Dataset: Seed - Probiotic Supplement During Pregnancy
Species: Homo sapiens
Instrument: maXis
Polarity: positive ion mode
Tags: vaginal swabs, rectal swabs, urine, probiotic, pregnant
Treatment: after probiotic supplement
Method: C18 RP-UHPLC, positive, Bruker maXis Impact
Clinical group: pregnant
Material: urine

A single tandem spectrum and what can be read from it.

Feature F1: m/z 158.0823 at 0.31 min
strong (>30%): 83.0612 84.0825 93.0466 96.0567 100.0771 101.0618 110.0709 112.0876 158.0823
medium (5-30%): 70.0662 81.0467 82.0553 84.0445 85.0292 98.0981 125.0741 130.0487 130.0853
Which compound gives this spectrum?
Ion formula probably C7H12NO3+.
